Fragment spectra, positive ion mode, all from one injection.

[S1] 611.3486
293.1860 100 C16H25N2O3+
168.1019 97 C9H14NO2+
275.1749 47 C16H23N2O2+
150.0898 24 C7H10N4+•
294.1891 24
276.1777 10
233.1669 9
166.0840 8
129.0993 5
108.0810 5 C7H10N+
151.0983 5 C7H11N4+
What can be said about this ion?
Tentative composition C33H47N4O7+. Class: Tetrapyrroles and derivatives. Confidence 0.85. Retention 285 s.

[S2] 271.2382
271.2376 100 precursor
182.1900 13 C12H24N+ (C3H7NO2 lost)
90.0557 12 C3H8NO2+
253.2257 9
195.1358 7
95.0864 7 C7H11+
84.0795 6
109.1002 5 C8H13+
149.1314 3 C11H17+
Annotation?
Tentative composition C15H31N2O2+. This scan alone may not settle the call. Confidence 0.75. Retention 295 s.
Candidates for C15H30N2O2 [M+H]+, with the chance of each: 2-[dodecanimidoyl(methyl)amino]acetic acid, CCCCCCCCCCCC(=N)N(C)CC(=O)O, p=15%; something else, p=85%

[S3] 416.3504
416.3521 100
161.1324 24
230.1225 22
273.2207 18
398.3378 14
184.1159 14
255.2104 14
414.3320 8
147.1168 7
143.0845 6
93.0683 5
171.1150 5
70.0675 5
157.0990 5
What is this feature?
Neutral losses: H2O to 398.3378. Fragments with one fitting formula: 161.1324 C12H17+, 147.1168 C11H15+. No confident formula. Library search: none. Retention 300 s.

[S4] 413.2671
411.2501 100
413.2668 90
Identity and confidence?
Ion formula C24H38NaO4+; adduct and structure open. This scan alone may not settle the call. Retention 338 s.

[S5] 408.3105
325.2533 100 C23H33O+ (CH9NO3 lost)
371.2578 61
147.1166 38 C11H15+
353.2475 35
307.2436 23
326.2573 22
145.1016 18 C11H13+
335.2382 17
199.1470 17 C15H19+
372.2603 15
309.2574 14 C23H33+ (CH9NO4 lost)
213.1641 12 C16H21+
355.2627 9 C24H35O2+ (2 H2O + NH3 lost)
354.2524 9
Which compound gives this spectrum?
Likely 12-Ketolithocholic acid, CC(CCC(=O)O)C1CCC2C3CCC4CC(O)CCC4(C)C3CC(=O)C12C or a close isomer (C24H38O4, [M+NH4]+). Class: Steroids and steroid derivatives. Confidence 0.85. Retention 339 s.
Candidates for C24H38O4 [M+NH4]+, with the chance of each: 12-Ketolithocholic acid, CC(CCC(=O)O)C1CCC2C3CCC4CC(O)CCC4(C)C3CC(=O)C12C, p=39%; 7alpha-hydroxy-3-oxo-5beta-cholan-24-oate, CC(CCC(=O)O)C1CCC2C3C(O)CC4CC(=O)CCC4(C)C3CCC12C, p=8%; 7beta-Hydroxy-12-oxo-5beta-cholan-24-oic Acid, CC(CCC(=O)O)C1CCC2C3C(O)CC4CCCCC4(C)C3CC(=O)C12C, p=5%; CC(CCC(=O)O)C1CCC2C3CC(=O)C4CC(O)CCC4(C)C3CCC12C, p=3%; something else, p=45%

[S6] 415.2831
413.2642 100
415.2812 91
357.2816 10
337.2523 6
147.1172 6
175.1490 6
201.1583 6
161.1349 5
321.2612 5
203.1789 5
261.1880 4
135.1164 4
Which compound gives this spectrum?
Ion formula C24H40NaO4+; adduct and structure open. Retention 355 s.

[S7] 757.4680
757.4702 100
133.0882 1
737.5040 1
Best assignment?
Tentative composition C38H70NaO13+. Another ion of the same compound would help confirm this. Retention 368 s.

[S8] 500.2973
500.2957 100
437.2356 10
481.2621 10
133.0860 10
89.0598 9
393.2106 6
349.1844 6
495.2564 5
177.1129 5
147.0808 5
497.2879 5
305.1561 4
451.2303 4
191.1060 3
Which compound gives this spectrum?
Fragments with one fitting formula: 89.0598 C4H9O2+. No confident formula. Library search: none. Retention 369 s.

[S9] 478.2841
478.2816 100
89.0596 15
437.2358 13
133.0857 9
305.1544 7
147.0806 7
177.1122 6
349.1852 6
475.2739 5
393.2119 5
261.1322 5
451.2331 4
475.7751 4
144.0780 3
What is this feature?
Fragments with one fitting formula: 89.0596 C4H9O2+. No confident formula. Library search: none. Retention 370 s.

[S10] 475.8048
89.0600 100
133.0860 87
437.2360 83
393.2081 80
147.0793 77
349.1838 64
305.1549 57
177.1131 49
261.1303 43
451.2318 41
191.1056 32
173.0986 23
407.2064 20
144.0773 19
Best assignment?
Fragments with one fitting formula: 89.0600 C4H9O2+. No confident formula. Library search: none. Retention 370 s.

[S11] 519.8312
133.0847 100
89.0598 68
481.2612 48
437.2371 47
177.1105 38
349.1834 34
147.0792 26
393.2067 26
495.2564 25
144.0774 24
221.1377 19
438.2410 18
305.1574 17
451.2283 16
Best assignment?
Fragments with one fitting formula: 89.0598 C4H9O2+. No confident formula. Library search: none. Retention 370 s.

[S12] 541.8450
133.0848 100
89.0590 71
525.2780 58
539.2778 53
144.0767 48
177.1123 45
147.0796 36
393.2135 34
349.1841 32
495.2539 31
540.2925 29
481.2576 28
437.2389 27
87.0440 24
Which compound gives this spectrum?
Fragments with one fitting formula: 144.0767 C5H10N3O2+, 89.0590 C4H9O2+, 87.0440 C4H7O2+. No confident formula. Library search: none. Retention 372 s.

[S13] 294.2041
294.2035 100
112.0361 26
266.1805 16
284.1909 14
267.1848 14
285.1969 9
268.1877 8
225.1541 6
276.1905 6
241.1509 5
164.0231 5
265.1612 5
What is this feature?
Likely N-Dodecanoyl-N-methylglycine, CCCCCCCCCCCC(=O)N(C)CC(=O)O or a close isomer (C15H29NO3, [M+Na]+). Retention 374 s.

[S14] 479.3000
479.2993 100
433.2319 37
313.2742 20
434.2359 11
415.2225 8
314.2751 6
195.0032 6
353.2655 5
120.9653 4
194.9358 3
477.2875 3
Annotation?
Tentative composition C25H44NaO7+. Another ion of the same compound would help confirm this. Retention 382 s.

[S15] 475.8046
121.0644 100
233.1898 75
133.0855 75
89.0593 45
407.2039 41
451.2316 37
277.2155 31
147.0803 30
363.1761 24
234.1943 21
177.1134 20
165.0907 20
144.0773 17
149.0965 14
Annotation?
Fragments with one fitting formula: 149.0965 C10H13O+, 89.0593 C4H9O2+. No confident formula. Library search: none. Retention 393 s.

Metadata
Species: Homo sapiens
Acquired on: maXis
Preparation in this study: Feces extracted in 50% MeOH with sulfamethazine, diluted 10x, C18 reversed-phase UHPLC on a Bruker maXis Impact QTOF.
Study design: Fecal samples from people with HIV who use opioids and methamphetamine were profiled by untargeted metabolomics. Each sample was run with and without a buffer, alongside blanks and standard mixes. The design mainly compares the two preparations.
Treatment: with buffer
Extract: 50% methanol
Method: C18 RP-UHPLC, Bruker maXis Impact
Clinical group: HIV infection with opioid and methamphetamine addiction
Material: feces
Study: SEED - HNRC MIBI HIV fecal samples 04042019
